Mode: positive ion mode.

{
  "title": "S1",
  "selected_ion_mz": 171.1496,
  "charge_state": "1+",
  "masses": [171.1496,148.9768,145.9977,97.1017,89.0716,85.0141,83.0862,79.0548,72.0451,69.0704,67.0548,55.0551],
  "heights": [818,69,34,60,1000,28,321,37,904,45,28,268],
  "ion": ["precursor","","","C7H13+ loss of C2H6N2O","C3H9N2O+ loss of C6H10","","C6H11+ loss of C3H8N2O","","C3H6NO+ loss of C6H13N","C5H9+ loss of C4H10N2O","","C4H7+ loss of C5H12N2O"]
}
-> Likely formula C9H18N2O ([M+H]+, ion C9H19N2O+). Retention time: 567 s.
Possible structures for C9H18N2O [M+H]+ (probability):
  3-Cyclohexyl-1,1-dimethylurea, CN(C)C(=O)NC1CCCCC1 (28%)
  something else (72%)

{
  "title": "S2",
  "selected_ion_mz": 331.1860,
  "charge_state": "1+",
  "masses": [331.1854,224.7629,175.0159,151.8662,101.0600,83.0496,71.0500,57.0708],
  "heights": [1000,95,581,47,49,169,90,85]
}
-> Fragments with one fitting formula: 101.0600 C5H9O2+, 83.0496 C5H7O+. Retention time: 652 s.

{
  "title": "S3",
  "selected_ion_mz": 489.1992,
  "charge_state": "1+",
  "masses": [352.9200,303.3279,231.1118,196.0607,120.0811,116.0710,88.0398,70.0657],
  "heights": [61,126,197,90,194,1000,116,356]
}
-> Fragments with one fitting formula: 120.0811 C8H10N+, 116.0710 C5H10NO2+, 88.0398 C3H6NO2+, 70.0657 C4H8N+. Commonly read as 120.0811 (phenylalanine immonium), 70.0657 (proline immonium), though other structures fit. Retention time: 319 s.

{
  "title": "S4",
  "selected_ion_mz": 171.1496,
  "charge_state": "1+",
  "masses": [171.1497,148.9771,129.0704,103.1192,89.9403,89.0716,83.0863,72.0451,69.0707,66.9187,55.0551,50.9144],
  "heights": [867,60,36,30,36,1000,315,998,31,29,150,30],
  "ion": ["precursor","","","","","C3H9N2O+ loss of C6H10","C6H11+ loss of C3H8N2O","C3H6NO+ loss of C6H13N","","","C4H7+ loss of C5H12N2O",""]
}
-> Likely formula C9H18N2O ([M+H]+, ion C9H19N2O+). Retention time: 489 s.
Possible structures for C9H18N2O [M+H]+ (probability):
  3-Cyclohexyl-1,1-dimethylurea, CN(C)C(=O)NC1CCCCC1 (28%)
  something else (72%)

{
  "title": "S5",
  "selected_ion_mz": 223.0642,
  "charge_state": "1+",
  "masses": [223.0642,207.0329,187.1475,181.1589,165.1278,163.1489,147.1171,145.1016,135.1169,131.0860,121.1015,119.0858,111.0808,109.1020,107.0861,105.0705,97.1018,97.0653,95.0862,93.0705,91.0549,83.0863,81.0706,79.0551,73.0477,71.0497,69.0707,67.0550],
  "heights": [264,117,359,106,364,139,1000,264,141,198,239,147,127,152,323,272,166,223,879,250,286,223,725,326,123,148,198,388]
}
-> Fragments with one fitting formula: 131.0860 C10H11+, 119.0858 C9H11+, 111.0808 C7H11O+, 107.0861 C8H11+, 105.0705 C8H9+, 97.1018 C7H13+, 97.0653 C6H9O+, 95.0862 C7H11+, 93.0705 C7H9+, 71.0497 C4H7O+. Retention time: 633 s.

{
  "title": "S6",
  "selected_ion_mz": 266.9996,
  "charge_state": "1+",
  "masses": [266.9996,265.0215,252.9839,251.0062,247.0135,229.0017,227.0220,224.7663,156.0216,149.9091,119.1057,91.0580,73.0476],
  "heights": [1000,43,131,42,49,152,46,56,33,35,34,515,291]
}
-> Reads as metal adduct ion. Retention time: 1037 s.

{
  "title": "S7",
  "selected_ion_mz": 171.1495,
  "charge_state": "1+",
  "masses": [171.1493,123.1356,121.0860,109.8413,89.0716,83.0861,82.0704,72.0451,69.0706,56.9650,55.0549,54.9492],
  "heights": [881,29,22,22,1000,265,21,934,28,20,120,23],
  "ion": ["precursor","","","","C3H9N2O+ loss of C6H10","C6H11+ loss of C3H8N2O","","C3H6NO+ loss of C6H13N","","","C4H7+ loss of C5H12N2O",""]
}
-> Likely formula C9H18N2O ([M+H]+, ion C9H19N2O+). Retention time: 705 s.
Possible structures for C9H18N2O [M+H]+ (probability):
  3-Cyclohexyl-1,1-dimethylurea, CN(C)C(=O)NC1CCCCC1 (28%)
  something else (72%)

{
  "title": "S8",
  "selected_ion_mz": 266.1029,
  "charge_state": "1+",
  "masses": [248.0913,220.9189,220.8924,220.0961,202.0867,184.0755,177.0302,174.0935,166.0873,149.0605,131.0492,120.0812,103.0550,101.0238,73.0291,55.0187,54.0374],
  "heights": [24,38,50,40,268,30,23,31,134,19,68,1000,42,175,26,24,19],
  "ion": ["","","","","C12H12NO2+ loss of CH2O2 + H2O","","","","C9H12NO2+ loss of C4H4O3","","C9H7O+ loss of C4H9NO4","C8H10N+ phenylalanine immonium","C8H7+ loss of C5H9NO5","C4H5O3+ loss of C9H11NO2","","",""]
}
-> Likely N-succinyl-phenylalanine, O=C(O)CCC(=O)NC(Cc1ccccc1)C(=O)O (C13H15NO5, [M+H]+). Likely class: Carboxylic acids and derivatives. Retention time: 318 s.
Possible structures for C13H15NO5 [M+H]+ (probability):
  N-succinyl-phenylalanine, O=C(O)CCC(=O)NC(Cc1ccccc1)C(=O)O (74%)
  something else (26%)

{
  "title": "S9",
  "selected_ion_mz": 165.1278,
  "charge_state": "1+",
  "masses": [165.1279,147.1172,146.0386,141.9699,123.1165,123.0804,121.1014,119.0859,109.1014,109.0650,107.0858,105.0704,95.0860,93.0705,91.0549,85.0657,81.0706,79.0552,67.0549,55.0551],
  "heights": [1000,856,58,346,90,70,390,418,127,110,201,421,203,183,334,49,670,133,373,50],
  "ion": ["precursor","C11H15+ loss of H2O","","","C9H15+ loss of C2H2O","C8H11O+ loss of C3H6","C9H13+ loss of C2H4O","C9H11+ loss of C2H6O","C8H13+ loss of C3H4O","C7H9O+ loss of C4H8","C8H11+ loss of C3H6O","C8H9+ loss of C3H8O","C7H11+ loss of C4H6O","C7H9+ loss of C4H8O","C7H7+ loss of C4H10O","C5H9O+ loss of C6H8","C6H9+ loss of C5H8O","C6H7+ loss of C5H10O","C5H7+ loss of C6H10O","C4H7+ loss of C7H10O"]
}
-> Likely formula C11H16O ([M+H]+, ion C11H17O+). Retention time: 668 s.
Possible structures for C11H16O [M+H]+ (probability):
  bicyclo[5.3.1]undec-7-en-2-one, O=C1CCCCC2=CCCC1C2 (10%)
  something else (90%)

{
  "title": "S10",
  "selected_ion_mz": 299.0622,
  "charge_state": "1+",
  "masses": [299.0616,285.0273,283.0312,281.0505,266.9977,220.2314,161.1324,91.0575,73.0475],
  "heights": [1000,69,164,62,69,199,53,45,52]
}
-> Reads as metal adduct ion. Retention time: 325 s.

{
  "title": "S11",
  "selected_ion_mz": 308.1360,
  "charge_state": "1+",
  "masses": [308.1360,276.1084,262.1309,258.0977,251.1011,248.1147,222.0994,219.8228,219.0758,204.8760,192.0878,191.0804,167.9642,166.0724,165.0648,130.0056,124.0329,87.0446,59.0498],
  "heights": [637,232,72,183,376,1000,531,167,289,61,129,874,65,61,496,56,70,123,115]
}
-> Ranked ion formulas (unconfirmed): C13H18N5O4+ 0.86. If right, neutral C13H17N5O4, [M+H]+. If C13H18N5O4+: main product ions: 262.1309 C12H16N5O2+, 248.1147 C11H14N5O2+, 222.0994 C9H12N5O2+, 192.0878 C8H10N5O+, 166.0724 C6H8N5O+, 87.0446 C4H7O2+, 59.0498 C3H7O+. Precursor loses C2H4O2 to 248.1147. Retention time: 269 s.

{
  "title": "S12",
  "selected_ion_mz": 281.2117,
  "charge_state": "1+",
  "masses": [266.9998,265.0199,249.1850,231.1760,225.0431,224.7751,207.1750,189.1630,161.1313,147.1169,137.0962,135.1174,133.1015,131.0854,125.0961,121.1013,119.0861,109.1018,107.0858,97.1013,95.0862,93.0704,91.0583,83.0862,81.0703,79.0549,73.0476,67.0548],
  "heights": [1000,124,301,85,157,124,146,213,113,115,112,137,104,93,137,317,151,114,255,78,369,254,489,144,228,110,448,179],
  "ion": ["","","C16H25O2+ loss of CH4O","","","","C14H23O+ loss of C3H6O2","","","C11H15+ loss of C6H14O3","C9H13O+ loss of C8H16O2","C10H15+ loss of C7H14O3","C10H13+ loss of C7H16O3","C10H11+ loss of C7H18O3","C8H13O+ loss of C9H16O2","C9H13+ loss of C8H16O3","C9H11+ loss of C8H18O3","C8H13+ loss of C9H16O3","C8H11+ loss of C9H18O3","C7H13+ loss of C10H16O3","C7H11+ loss of C10H18O3","C7H9+ loss of C10H20O3","","C6H11+ loss of C11H18O3","C6H9+","C6H7+","","C5H7+"]
}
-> Best ion formula, uncertain: C17H29O3+. Retention time: 687 s.

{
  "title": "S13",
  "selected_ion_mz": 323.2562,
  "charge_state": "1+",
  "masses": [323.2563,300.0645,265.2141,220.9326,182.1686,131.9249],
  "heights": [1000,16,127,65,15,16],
  "ion": ["precursor","","C15H30NaO2+ loss of C3H6O","","",""]
}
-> Best ion formula, uncertain: C18H36NaO3+. Retention time: 656 s.

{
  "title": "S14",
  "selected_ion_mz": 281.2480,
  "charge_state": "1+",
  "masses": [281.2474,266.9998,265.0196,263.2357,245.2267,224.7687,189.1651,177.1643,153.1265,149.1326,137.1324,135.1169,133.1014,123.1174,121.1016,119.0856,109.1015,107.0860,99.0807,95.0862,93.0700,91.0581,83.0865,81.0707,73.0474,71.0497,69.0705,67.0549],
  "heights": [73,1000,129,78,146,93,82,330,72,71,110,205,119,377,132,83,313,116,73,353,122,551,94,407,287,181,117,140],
  "ion": ["precursor","","","","C18H29+ loss of 2 H2O","","","C13H21+ loss of C5H12O2","","C11H17+ loss of C7H16O2","C10H17+ loss of C8H16O2","C10H15+ loss of C8H18O2","C10H13+ loss of C8H20O2","C9H15+ loss of C9H18O2","C9H13+ loss of C9H20O2","C9H11+ loss of C9H22O2","C8H13+ loss of C10H20O2","C8H11+ loss of C10H22O2","C6H11O+ loss of C12H22O","C7H11+ loss of C11H22O2","C7H9+ loss of C11H24O2","","C6H11+ loss of C12H22O2","C6H9+","","C4H7O+","C5H9+","C5H7+"]
}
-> Composition C18H33O2+; not identified further. Retention time: 696 s.

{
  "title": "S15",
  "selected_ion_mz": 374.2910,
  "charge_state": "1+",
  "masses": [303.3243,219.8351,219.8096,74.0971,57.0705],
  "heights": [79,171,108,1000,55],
  "ion": ["","","","C4H12N+","C4H9+"]
}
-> Best ion formula, uncertain: C20H40NO5+. Retention time: 497 s.

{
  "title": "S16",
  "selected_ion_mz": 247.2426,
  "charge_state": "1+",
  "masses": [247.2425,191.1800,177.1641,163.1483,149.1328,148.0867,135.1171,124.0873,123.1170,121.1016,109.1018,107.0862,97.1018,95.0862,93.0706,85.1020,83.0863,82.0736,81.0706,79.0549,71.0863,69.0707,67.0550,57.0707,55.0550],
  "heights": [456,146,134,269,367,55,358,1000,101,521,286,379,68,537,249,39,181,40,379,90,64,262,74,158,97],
  "ion": ["precursor","C14H23+ loss of C4H8","C13H21+ loss of C5H10","C12H19+ loss of C6H12","C11H17+ loss of C7H14","","C10H15+ loss of C8H16","","C9H15+ loss of C9H16","C9H13+ loss of C9H18","C8H13+ loss of C10H18","C8H11+ loss of C10H20","C7H13+ loss of C11H18","C7H11+ loss of C11H20","C7H9+ loss of C11H22","","C6H11+ loss of C12H20","","C6H9+ loss of C12H22","C6H7+ loss of C12H24","C5H11+ loss of C13H20","C5H9+ loss of C13H22","C5H7+ loss of C13H24","C4H9+ loss of C14H22","C4H7+ loss of C14H24"]
}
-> Composition C18H31+; not identified further. Retention time: 658 s.
Possible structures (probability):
  octadeca-7,9,12-trien-6-ol, CCCCCC=CCC=CC=CC(O)CCCCC as [M+H-H2O]+ (16%)
  octadeca-9,12,15-trien-8-ol, CCC=CCC=CCC=CC(O)CCCCCCC as [M+H-H2O]+ (8%)
  octadeca-3,6,9,12-tetraene, CCC=CCC=CCC=CCC=CCCCCC as [M+H]+ (6%)
  something else (70%)

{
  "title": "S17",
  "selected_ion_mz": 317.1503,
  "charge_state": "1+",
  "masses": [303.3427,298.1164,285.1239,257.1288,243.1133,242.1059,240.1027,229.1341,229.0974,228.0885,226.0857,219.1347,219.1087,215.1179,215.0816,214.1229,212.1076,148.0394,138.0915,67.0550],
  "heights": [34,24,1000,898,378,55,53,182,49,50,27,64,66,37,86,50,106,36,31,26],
  "ion": ["","","C16H17N2O3+ loss of CH4O","C15H17N2O2+ loss of C2H4O2","C14H15N2O2+ loss of C3H6O2","","C15H14NO2+ loss of C2H7NO2","C14H17N2O+ loss of C3H4O3","C13H13N2O2+ loss of C4H8O2","","","","","","C12H11N2O2+ loss of C5H10O2","C14H16NO+ loss of C3H5NO3","C14H14NO+ loss of C3H7NO3","","",""]
}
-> Likely formula C17H20N2O4 ([M+H]+, ion C17H21N2O4+). Retention time: 485 s.

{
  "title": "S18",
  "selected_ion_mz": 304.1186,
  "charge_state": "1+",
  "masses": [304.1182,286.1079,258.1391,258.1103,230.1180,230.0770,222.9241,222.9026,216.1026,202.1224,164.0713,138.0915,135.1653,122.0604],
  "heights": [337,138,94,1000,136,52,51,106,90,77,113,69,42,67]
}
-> Precursor loses H2O to 286.1079, C2H2O3 to 230.1180. Fragments with one fitting formula: 138.0915 C8H12NO+, 122.0604 C7H8NO+. Retention time: 381 s.

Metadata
Organism or sample type: Synechococcus elongatus
Mass spectrometer: Q Exactive HF
Genotype: cutA knockout
Treatment: CutA protein flow injection
Extract: 20% methanol
Title: Native metabolomics of E.coli CutA with cell extracts of E.coli and S.elongatus WT and deltaCutA
MassIVE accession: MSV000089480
